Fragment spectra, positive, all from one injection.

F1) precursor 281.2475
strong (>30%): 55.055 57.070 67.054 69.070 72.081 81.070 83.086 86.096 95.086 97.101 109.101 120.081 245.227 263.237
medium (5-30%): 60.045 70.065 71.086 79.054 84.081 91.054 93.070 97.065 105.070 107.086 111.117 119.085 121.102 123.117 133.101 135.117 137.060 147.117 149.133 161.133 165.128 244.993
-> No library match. No formula scored well. Precursor loses H2O to 263.237, 2 H2O to 245.227. Small ions: 165.128 C11H17O+, 149.133 C11H17+, 135.117 C10H15+, 123.117 C9H15+, 121.102 C9H13+, 111.117 C8H15+, 109.101 C8H13+, 107.086 C8H11+, 97.101 C7H13+, 97.065 C6H9O+, 95.086 C7H11+, 93.070 C7H9+, 83.086 C6H11+, 81.070 C6H9+, 79.054 C6H7+, 72.081 C4H10N+, 71.086 C5H11+, 70.065 C4H8N+, 69.070 C5H9+, 67.054 C5H7+, 60.045 C2H6NO+, 57.070 C4H9+, 55.055 C4H7+. Observed at 1.9 min.

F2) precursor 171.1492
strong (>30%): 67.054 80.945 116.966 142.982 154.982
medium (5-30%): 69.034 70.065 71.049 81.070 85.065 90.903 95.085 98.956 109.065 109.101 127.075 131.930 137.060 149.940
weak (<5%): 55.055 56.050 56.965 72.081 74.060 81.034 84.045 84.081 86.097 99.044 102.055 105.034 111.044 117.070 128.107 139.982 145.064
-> Ion formula C9H19N2O+; adduct and structure open. This scan alone may not settle the call. Some main peaks are unassigned, so the spectrum may be mixed. Observed at 1.9 min.

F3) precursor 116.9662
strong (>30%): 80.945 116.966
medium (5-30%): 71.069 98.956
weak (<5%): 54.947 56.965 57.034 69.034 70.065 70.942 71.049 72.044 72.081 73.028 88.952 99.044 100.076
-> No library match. No formula scored well. Precursor loses H2O to 98.956, 2 H2O to 80.945. Observed at 1.9 min.

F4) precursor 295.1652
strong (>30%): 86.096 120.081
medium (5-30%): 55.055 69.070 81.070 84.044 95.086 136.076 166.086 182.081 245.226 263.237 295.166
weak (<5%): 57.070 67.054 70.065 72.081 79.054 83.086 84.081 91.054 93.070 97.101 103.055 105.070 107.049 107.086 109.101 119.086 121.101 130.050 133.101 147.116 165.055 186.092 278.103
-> Tentatively H-Leu-Tyr-OH, CC(C)CC(N)C(=O)NC(Cc1ccc(O)cc1)C(=O)O or a related isomer (C15H22N2O4, [M+H]+). Estimated probability 0.52. Observed at 1.9 min.
Chance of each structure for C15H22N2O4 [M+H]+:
- H-Leu-Tyr-OH, CC(C)CC(N)C(=O)NC(Cc1ccc(O)cc1)C(=O)O (0.52)
- Ile-Tyr, CCC(C)C(N)C(=O)NC(Cc1ccc(O)cc1)C(=O)O (0.11)
- something else (0.37)
Peak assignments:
- 55.055 C4H7+
- 67.054 C5H7+
- 69.070 C5H9+
- 81.070 C6H9+
- 83.086 C6H11+
- 84.044 C4H6NO+
- 84.081 C5H10N+
- 86.096 C5H12N+
- 95.086 C7H11+
- 120.081 C8H10N+
- 136.076 C8H10NO+
- 166.086 C9H12NO2+
- 182.081 C9H12NO3+
- 295.166 precursor

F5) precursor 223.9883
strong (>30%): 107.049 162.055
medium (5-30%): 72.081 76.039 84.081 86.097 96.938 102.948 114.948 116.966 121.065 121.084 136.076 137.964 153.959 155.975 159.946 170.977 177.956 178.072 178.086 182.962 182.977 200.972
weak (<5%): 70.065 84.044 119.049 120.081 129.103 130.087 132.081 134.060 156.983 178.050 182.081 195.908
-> Likely inorganic or metal-containing ion. This scan alone may not settle the call. Estimated probability 0.78. Observed at 1.9 min.

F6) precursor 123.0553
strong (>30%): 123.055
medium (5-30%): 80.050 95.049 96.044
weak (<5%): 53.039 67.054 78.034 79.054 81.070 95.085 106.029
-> Tentatively Nicotinamide, NC(=O)c1cccnc1 or a related isomer (C6H6N2O, [M+H]+). Estimated probability 0.67. Observed at 1.9 min.
Chance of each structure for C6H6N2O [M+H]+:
- Nicotinamide, NC(=O)c1cccnc1 (0.41)
- something else (0.59)
Peak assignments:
- 53.039 C4H5+
- 67.054 C5H7+
- 78.034 C5H4N+
- 80.050 C5H6N+
- 96.044 C5H6NO+
- 106.029 C6H4NO+
- 123.055 precursor

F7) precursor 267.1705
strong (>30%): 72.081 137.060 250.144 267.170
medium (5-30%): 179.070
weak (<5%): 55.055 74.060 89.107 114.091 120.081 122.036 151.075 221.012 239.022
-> [M+H]+ of C14H22N2O3, probably COc1cc(CCC(=O)NCCCCN)ccc1O. Likely class: Phenols. Estimated probability 0.77. Observed at 1.9 min.
Chance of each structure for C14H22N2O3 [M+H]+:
- COc1cc(CCC(=O)NCCCCN)ccc1O (0.77)
- something else (0.23)
Peak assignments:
- 72.081 C4H10N+
- 137.060 C8H9O2+
- 179.070 C10H11O3+
- 250.144 C14H20NO3+
- 267.170 precursor

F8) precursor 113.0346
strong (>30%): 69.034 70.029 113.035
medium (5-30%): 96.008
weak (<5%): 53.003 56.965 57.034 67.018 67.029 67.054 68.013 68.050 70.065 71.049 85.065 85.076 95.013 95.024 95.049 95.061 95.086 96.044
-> Tentatively Uracil, O=c1cc[nH]c(=O)[nH]1 or a related isomer (C4H4N2O2, [M+H]+). Likely class: Diazines. Estimated probability 0.58. Observed at 2.0 min.
Chance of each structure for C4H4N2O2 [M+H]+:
- Uracil, O=c1cc[nH]c(=O)[nH]1 (0.44)
- something else (0.56)
Peak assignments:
- 53.003 C3HO+
- 70.029 C3H4NO+
- 95.024 C4H3N2O+
- 96.008 C4H2NO2+
- 113.035 precursor

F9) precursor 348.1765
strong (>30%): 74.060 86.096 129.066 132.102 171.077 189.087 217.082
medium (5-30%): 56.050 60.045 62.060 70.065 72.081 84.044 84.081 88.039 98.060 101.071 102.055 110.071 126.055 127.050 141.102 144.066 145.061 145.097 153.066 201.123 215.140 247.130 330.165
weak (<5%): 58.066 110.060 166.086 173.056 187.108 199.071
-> Tentatively Thr-Asp-Ile, CCC(C)C(NC(=O)C(CC(=O)O)NC(=O)C(N)C(C)O)C(=O)O or a related isomer (C14H25N3O7, [M+H]+). Likely class: Polypeptides. Estimated probability 0.52. Observed at 2.0 min.
Chance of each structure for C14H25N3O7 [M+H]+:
- Thr-Asp-Ile, CCC(C)C(NC(=O)C(CC(=O)O)NC(=O)C(N)C(C)O)C(=O)O (0.29)
- Thr-Asp-Leu, CC(C)CC(NC(=O)C(CC(=O)O)NC(=O)C(N)C(C)O)C(=O)O (0.10)
- something else (0.61)
Peak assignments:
- 56.050 C3H6N+
- 60.045 C2H6NO+
- 62.060 C2H8NO+
- 70.065 C4H8N+
- 72.081 C4H10N+
- 74.060 C3H8NO+
- 84.044 C4H6NO+
- 84.081 C5H10N+
- 86.096 C5H12N+
- 88.039 C3H6NO2+
- 98.060 C5H8NO+
- 101.071 C4H9N2O+
- 102.055 C4H8NO2+
- 110.071 C5H8N3+
- 126.055 C6H8NO2+
- 127.050 C5H7N2O2+
- 129.066 C5H9N2O2+
- 132.102 C6H14NO2+
- 141.102 C7H13N2O+
- 144.066 C6H10NO3+
- 145.061 C5H9N2O3+
- 145.097 C6H13N2O2+
- 153.066 C7H9N2O2+
- 171.077 C7H11N2O3+
- 189.087 C7H13N2O4+
- 201.123 C9H17N2O3+
- 217.082 C8H13N2O5+
- 247.130 C10H19N2O5+

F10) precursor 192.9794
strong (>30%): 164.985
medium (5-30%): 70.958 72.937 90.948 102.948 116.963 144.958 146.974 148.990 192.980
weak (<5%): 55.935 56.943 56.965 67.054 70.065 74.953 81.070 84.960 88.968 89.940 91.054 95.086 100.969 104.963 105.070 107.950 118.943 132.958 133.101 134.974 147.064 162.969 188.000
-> Probably not a sample metabolite as such: iron adduct ion, FeC4H9O5+. Estimated probability 0.93. Observed at 2.0 min.

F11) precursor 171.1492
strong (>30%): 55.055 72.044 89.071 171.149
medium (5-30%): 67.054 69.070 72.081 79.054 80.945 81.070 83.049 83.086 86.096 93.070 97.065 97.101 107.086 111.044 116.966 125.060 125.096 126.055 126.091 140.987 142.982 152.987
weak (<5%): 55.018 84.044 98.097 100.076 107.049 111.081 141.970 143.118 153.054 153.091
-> Ion C9H19N2O+, likely [M+H]+ of C9H18N2O; structure open. Estimated probability 0.89. Observed at 2.0 min.
Chance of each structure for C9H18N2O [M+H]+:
- 3-Cyclohexyl-1,1-dimethylurea, CN(C)C(=O)NC1CCCCC1 (0.22)
- something else (0.78)
Peak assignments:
- 55.055 C4H7+
- 67.054 C5H7+
- 69.070 C5H9+
- 72.044 C3H6NO+
- 72.081 C4H10N+
- 79.054 C6H7+
- 81.070 C6H9+
- 83.049 C5H7O+
- 83.086 C6H11+
- 84.044 C4H6NO+
- 86.096 C5H12N+
- 89.071 C3H9N2O+
- 93.070 C7H9+
- 97.065 C6H9O+
- 97.101 C7H13+
- 98.097 C6H12N+
- 100.076 C5H10NO+
- 107.086 C8H11+
- 111.081 C7H11O+
- 125.096 C8H13O+
- 126.091 C7H12NO+
- 143.118 C7H15N2O+
- 171.149 precursor

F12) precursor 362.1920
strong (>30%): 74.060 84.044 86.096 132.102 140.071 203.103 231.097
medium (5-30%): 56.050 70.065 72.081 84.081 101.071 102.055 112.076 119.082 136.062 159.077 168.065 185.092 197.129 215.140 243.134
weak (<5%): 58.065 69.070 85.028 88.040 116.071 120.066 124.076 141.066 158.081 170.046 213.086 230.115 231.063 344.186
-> Tentatively Thr-Glu-Ile, CCC(C)C(NC(=O)C(CCC(=O)O)NC(=O)C(N)C(C)O)C(=O)O or a related isomer (C15H27N3O7, [M+H]+). Likely class: Polypeptides. Estimated probability 0.52. Observed at 2.0 min.
Chance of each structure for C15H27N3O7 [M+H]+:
- Thr-Glu-Leu, CC(C)CC(NC(=O)C(CCC(=O)O)NC(=O)C(N)C(C)O)C(=O)O (0.25)
- Thr-Glu-Ile, CCC(C)C(NC(=O)C(CCC(=O)O)NC(=O)C(N)C(C)O)C(=O)O (0.09)
- something else (0.66)
Peak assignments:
- 56.050 C3H6N+
- 58.065 C3H8N+
- 70.065 C4H8N+
- 72.081 C4H10N+
- 74.060 C3H8NO+
- 84.044 C4H6NO+
- 84.081 C5H10N+
- 85.028 C4H5O2+
- 86.096 C5H12N+
- 88.040 C3H6NO2+
- 101.071 C4H9N2O+
- 102.055 C4H8NO2+
- 112.076 C6H10NO+
- 119.082 C4H11N2O2+
- 124.076 C7H10NO+
- 132.102 C6H14NO2+
- 140.071 C7H10NO2+
- 159.077 C6H11N2O3+
- 168.065 C8H10NO3+
- 185.092 C8H13N2O3+
- 197.129 C10H17N2O2+
- 203.103 C8H15N2O4+
- 215.140 C10H19N2O3+
- 231.097 C9H15N2O5+
- 243.134 C11H19N2O4+

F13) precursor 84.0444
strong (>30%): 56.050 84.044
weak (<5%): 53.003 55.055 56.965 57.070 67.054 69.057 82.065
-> Ion C4H6NO+, likely [M+H]+ of C4H5NO; structure open. Estimated probability 0.80. Observed at 2.0 min.
Peak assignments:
- 56.050 C3H6N+
- 84.044 precursor

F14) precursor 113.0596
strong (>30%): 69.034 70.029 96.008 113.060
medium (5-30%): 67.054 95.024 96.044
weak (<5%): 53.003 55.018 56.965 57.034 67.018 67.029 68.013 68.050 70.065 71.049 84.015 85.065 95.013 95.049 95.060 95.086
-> Ion C6H9O2+, likely [M+H]+ of C6H8O2; structure open. Observed at 2.0 min.

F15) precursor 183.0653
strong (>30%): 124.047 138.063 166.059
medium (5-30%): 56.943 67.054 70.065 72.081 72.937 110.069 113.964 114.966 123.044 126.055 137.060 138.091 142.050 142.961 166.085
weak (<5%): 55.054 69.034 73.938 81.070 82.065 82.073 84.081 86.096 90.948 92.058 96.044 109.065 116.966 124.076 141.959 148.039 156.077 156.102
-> Ion formula C9H11O4+; adduct and structure open. This scan alone may not settle the call. Some main peaks are unassigned, so the spectrum may be mixed. Observed at 2.1 min.

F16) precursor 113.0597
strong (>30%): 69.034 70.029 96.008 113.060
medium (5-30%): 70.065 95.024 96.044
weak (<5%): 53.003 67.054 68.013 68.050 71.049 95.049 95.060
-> Ion formula C6H9O2+; adduct and structure open. May be an in-source fragment. Observed at 2.2 min.

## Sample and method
Organism: Mus musculus
Mass spectrometer: Q Exactive
Material: colon contents
Treatment: uninfected control
Method: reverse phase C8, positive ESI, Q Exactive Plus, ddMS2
Time: 12 days post infection
Project: Mice GIMap Large-Intestine Positive
